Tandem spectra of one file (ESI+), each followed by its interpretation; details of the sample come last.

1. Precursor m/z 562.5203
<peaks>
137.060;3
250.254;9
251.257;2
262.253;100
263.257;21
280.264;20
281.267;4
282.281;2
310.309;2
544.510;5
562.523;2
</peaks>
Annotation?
Likely the lipid Cer 36:3;O2 (C36H67NO3, [M+H]+). tR 663 s.
Assigned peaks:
m/z 250.254 C17H32N+
m/z 262.253 C18H32N+
m/z 280.264 C18H34NO+
m/z 544.510 C36H66NO2+ (loss of H2O)
m/z 562.523 C36H68NO3+ precursor

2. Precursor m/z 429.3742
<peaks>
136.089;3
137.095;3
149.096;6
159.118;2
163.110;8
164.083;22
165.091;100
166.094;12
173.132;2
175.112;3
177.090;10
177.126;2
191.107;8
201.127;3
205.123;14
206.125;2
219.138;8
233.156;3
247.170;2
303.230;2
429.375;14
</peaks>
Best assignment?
Ion C29H49O2+, likely [M+H]+ of C29H48O2; structure open. tR 667 s.
Chance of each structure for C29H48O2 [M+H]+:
C=C(C)CCCC(C)CCCC(C)CCCC1(C)CCc2c(C)c(O)c(C)c(C)c2O1 30%
C=C(C)C(CCC(C)CCCC(C)C)CCC1(C)CCc2c(C)c(O)c(C)c(C)c2O1 3%
other 67%
Assigned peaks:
m/z 149.096 C10H13O+
m/z 164.083 C10H12O2+•
m/z 165.091 C10H13O2+
m/z 177.090 C11H13O2+
m/z 191.107 C12H15O2+
m/z 205.123 C13H17O2+
m/z 219.138 C14H19O2+
m/z 429.375 C29H49O2+ precursor

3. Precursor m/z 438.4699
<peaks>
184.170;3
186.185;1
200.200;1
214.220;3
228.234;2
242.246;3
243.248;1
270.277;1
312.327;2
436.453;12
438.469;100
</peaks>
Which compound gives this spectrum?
Ion formula probably C29H60NO+. This scan alone may not settle the call. tR 706 s.

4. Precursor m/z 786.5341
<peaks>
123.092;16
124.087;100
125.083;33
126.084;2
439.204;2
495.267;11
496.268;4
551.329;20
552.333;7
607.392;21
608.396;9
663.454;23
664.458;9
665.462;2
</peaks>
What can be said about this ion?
Fragments with one fitting formula: 124.087 C6H10N3+, 123.092 C7H11N2+. Formula: undetermined. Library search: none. tR 710 s.

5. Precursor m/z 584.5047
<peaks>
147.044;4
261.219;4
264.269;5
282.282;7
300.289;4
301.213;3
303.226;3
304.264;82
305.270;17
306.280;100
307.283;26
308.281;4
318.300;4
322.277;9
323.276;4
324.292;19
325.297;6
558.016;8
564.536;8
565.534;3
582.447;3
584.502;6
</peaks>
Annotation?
Likely the lipid Cer 36:3;O2 (C36H67NO3, [M+Na]+). Another ion of the same compound would help confirm this. tR 662 s.
Assigned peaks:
m/z 264.269 C18H34N+
m/z 304.264 C20H34NO+
m/z 306.280 C20H36NO+
m/z 318.300 C18H40NO3+
m/z 584.502 C36H67NNaO3+ precursor

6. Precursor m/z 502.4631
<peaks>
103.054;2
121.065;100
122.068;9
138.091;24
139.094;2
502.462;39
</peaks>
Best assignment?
[M+H]+ of C33H59NO2; probably N-[2-(4-hydroxyphenyl)ethyl]pentacosanamide, CCCCCCCCCCCCCCCCCCCCCCCCC(=O)NCCc1ccc(O)cc1 or a near isomer. Class: Phenols. tR 660 s.
Chance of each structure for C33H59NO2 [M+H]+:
N-[2-(4-hydroxyphenyl)ethyl]pentacosanamide, CCCCCCCCCCCCCCCCCCCCCCCCC(=O)NCCc1ccc(O)cc1 39%
other 61%
Assigned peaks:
m/z 121.065 C8H9O+
m/z 138.091 C8H12NO+
m/z 502.462 C33H60NO2+ precursor

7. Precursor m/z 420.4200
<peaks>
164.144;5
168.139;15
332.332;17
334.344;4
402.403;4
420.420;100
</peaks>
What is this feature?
Ion formula probably C28H54NO+. tR 668 s.
Chance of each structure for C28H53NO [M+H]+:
4,4-dimethyl-2-[(E)-tricos-14-enyl]-5H-1,3-oxazole, CCCCCCCCC=CCCCCCCCCCCCCCC1=NC(C)(C)CO1 11%
other 89%
Assigned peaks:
m/z 164.144 C11H18N+
m/z 168.139 C10H18NO+
m/z 332.332 C23H42N+ (loss of C5H12O)
m/z 420.420 C28H54NO+ precursor

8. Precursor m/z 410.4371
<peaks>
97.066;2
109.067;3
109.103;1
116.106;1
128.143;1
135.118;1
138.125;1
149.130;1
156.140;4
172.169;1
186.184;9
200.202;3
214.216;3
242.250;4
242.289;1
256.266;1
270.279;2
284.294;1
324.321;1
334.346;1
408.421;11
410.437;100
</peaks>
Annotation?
Ion formula probably C27H56NO+. This scan alone may not settle the call. tR 668 s.

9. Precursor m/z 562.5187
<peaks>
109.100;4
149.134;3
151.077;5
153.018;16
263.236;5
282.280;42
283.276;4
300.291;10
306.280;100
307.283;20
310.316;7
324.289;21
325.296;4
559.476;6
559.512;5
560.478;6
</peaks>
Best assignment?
Ion C36H68NO3+, likely [M+H]+ of C36H67NO3; structure open. tR 712 s.
Chance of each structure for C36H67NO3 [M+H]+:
CCCCCC=CCC=CCCCCCCCC(=O)NCCOC(=O)CCCCCCCCCCCCCCC (in silico) 15%
2-(hexadecanoylamino)ethyl (9Z,12Z)-octadeca-9,12-dienoate, CCCCCC=CCC=CCCCCCCCC(=O)OCCNC(=O)CCCCCCCCCCCCCCC 3%
other 82%
Assigned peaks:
m/z 263.236 C18H31O+
m/z 282.280 C18H36NO+
m/z 300.291 C18H38NO2+
m/z 306.280 C20H36NO+
m/z 324.289 C20H38NO2+

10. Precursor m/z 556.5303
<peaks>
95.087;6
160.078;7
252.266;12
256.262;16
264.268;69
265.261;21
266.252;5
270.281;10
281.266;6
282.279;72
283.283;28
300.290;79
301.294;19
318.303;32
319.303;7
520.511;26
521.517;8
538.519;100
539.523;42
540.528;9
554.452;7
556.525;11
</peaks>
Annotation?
Likely the lipid Cer 34:0;O3 (C34H69NO4, [M+H]+). tR 660 s.
Assigned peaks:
m/z 264.268 C18H34N+
m/z 282.279 C18H36NO+
m/z 300.290 C18H38NO2+
m/z 520.511 C34H66NO2+ (loss of 2 H2O)
m/z 538.519 C34H68NO3+ (loss of H2O)
m/z 556.525 C34H70NO4+ precursor

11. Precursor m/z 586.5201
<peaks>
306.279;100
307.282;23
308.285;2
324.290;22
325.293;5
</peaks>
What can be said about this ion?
Ion C38H68NO3+, likely [M+H]+ of C38H67NO3; structure open. tR 684 s.
Chance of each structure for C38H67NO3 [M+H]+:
CCCCCC=CCC=CCCCCCCCC(=O)NCCOC(=O)CCCCCCCC=CCC=CCCCCC (in silico) 17%
CCCCCC=CCC=CCCCCCCCC(=O)N(CCO)C(=O)CCCCCCCC=CCC=CCCCCC 14%
other 69%
Assigned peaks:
m/z 306.279 C20H36NO+
m/z 324.290 C20H38NO2+

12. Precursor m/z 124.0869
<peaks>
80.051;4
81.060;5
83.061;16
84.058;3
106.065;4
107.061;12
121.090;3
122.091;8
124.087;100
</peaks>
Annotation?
Composition C6H10N3+; not identified further. This scan alone may not settle the call. tR 789 s.
Assigned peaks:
m/z 83.061 C4H7N2+ (loss of C2H3N)
m/z 107.061 C6H7N2+ (loss of NH3)
m/z 124.087 C6H10N3+ precursor

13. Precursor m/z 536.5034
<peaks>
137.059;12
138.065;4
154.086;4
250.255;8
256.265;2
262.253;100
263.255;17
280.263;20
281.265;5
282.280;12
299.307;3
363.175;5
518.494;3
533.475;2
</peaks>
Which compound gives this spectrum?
Ion C34H66NO3+, likely [M+H]+ of C34H65NO3; structure open. This scan alone may not settle the call. tR 659 s.
Assigned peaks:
m/z 154.086 C8H12NO2+
m/z 262.253 C18H32N+
m/z 280.263 C18H34NO+
m/z 282.280 C18H36NO+

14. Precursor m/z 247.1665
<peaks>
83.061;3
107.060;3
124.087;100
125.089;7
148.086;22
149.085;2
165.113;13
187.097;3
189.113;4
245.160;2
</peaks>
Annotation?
Ion formula probably C12H19N6+. tR 789 s.
Assigned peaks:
m/z 124.087 C6H10N3+
m/z 148.086 C8H10N3+ (loss of C4H9N3)
m/z 165.113 C8H13N4+ (loss of C4H6N2)
m/z 189.113 C10H13N4+ (loss of C2H6N2)

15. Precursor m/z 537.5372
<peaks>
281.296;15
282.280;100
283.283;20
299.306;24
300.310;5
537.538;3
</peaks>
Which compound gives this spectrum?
[M+H]+ of C34H68N2O2; a weak lead is N-[2-(hexadecanoylamino)ethyl]hexadecanamide, CCCCCCCCCCCCCCCC(=O)NCCNC(=O)CCCCCCCCCCCCCCC or something close to it. Class: Fatty Acyls. tR 718 s.
Chance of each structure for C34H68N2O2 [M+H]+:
N-[2-(hexadecanoylamino)ethyl]hexadecanamide, CCCCCCCCCCCCCCCC(=O)NCCNC(=O)CCCCCCCCCCCCCCC 68%
other 32%
Assigned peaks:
m/z 281.296 C18H37N2+
m/z 282.280 C18H36NO+
m/z 299.306 C18H39N2O+
m/z 537.538 C34H69N2O2+ precursor

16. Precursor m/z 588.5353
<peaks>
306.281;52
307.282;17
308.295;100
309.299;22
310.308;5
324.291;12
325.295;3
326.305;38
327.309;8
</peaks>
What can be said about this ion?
Ion C38H70NO3+, likely [M+H]+ of C38H69NO3; structure open. tR 714 s.
Chance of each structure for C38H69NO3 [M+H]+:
CCCCCC=CCC=CCCCCCCCC(=O)NCCOC(=O)CCCCCCCC=CCCCCCCCC (in silico) 14%
other 86%
Assigned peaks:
m/z 306.281 C20H36NO+
m/z 308.295 C20H38NO+
m/z 324.291 C20H38NO2+
m/z 326.305 C20H40NO2+

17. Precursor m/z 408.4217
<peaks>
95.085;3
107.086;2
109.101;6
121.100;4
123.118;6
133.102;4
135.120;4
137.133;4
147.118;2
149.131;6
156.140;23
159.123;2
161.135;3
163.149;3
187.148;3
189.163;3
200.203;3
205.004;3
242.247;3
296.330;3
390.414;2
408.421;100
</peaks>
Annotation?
Ion formula probably C27H54NO+. This scan alone may not settle the call. tR 663 s.

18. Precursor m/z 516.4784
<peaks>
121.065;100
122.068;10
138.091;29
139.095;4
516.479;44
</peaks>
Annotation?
[M+H]+ of C34H61NO2; a weak lead is N-[2-(4-hydroxyphenyl)ethyl]hexacosanamide, CCCCCCCCCCCCCCCCCCCCCCCCCC(=O)NCCc1ccc(O)cc1 or something close to it. tR 678 s.
Chance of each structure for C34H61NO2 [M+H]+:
N-[2-(4-hydroxyphenyl)ethyl]hexacosanamide, CCCCCCCCCCCCCCCCCCCCCCCCCC(=O)NCCc1ccc(O)cc1 57%
other 43%
Assigned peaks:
m/z 121.065 C8H9O+
m/z 138.091 C8H12NO+
m/z 516.479 C34H62NO2+ precursor

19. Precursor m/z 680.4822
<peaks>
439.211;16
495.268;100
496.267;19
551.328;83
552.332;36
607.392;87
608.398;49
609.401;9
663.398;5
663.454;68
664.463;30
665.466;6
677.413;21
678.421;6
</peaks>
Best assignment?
Likely Tris(2,4-di-tert-butylphenyl)phosphate, CC(C)(C)c1ccc(OP(=O)(Oc2ccc(C(C)(C)C)cc2C(C)(C)C)Oc2ccc(C(C)(C)C)cc2C(C)(C)C)c(C(C)(C)C)c1 (C42H63O4P, [M+NH4]+). tR 711 s.
Chance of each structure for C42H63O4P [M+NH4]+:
Tris(2,4-di-tert-butylphenyl)phosphate, CC(C)(C)c1ccc(OP(=O)(Oc2ccc(C(C)(C)C)cc2C(C)(C)C)Oc2ccc(C(C)(C)C)cc2C(C)(C)C)c(C(C)(C)C)c1 80%
other 20%
Assigned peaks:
m/z 495.268 C30H40O4P+
m/z 551.328 C34H48O4P+
m/z 607.392 C38H56O4P+ (loss of C4H11N)
m/z 608.398 C38H57O4P+•
m/z 663.454 C42H64O4P+ (loss of NH3)
m/z 664.463 C42H65O4P+•

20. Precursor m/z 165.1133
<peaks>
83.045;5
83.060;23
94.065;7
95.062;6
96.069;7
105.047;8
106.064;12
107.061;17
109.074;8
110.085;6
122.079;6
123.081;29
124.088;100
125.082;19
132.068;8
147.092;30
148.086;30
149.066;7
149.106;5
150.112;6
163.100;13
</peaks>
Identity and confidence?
Composition C8H13N4+; not identified further. This scan alone may not settle the call. tR 788 s.
Assigned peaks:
m/z 83.060 C4H7N2+ (loss of C4H6N2)
m/z 94.065 C6H8N+ (loss of C2H5N3)
m/z 107.061 C6H7N2+ (loss of C2H6N2)
m/z 124.088 C6H10N3+ (loss of C2H3N)
m/z 125.082 C5H9N4+ (loss of C3H4)

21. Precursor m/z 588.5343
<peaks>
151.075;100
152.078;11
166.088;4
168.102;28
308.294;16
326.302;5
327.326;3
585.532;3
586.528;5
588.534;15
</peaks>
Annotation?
Ion C38H70NO3+, likely [M+H]+ of C38H69NO3; structure open. tR 752 s.
Chance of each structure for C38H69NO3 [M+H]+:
CCCCCCCCCCCCCCCCCCCCCCCCCCCCC(=O)NCCc1ccc(O)c(OC)c1 (in silico) 14%
CCCCCCCCCCCCCCCCCCCCCCCCCCCCC(=O)NCCc1ccc(OC)c(O)c1 (in silico) 3%
other 83%
Assigned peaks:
m/z 151.075 C9H11O2+
m/z 168.102 C9H14NO2+
m/z 308.294 C20H38NO+

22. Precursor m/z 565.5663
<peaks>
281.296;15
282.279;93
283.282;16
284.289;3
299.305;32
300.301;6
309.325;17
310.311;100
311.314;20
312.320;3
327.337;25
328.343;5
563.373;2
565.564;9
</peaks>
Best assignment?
[M+H]+ of C36H72N2O2; a weak lead is N-[2-(hexadecanoylamino)ethyl]octadecanamide, CCCCCCCCCCCCCCCCCC(=O)NCCNC(=O)CCCCCCCCCCCCCCC or something close to it. tR 784 s.
Chance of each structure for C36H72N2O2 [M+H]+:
N-[2-(hexadecanoylamino)ethyl]octadecanamide, CCCCCCCCCCCCCCCCCC(=O)NCCNC(=O)CCCCCCCCCCCCCCC 64%
other 36%
Assigned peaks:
m/z 281.296 C18H37N2+
m/z 282.279 C18H36NO+
m/z 299.305 C18H39N2O+
m/z 309.325 C20H41N2+
m/z 310.311 C20H40NO+
m/z 327.337 C20H43N2O+
m/z 565.564 C36H73N2O2+ precursor

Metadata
Source given for the study: food metagenome
Acquired on: maXis
Study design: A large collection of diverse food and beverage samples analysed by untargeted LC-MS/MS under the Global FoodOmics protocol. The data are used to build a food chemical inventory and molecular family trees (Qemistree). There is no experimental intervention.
Material: golden quinoa pilaf
Data set: GFOP - subsets - Qemistree
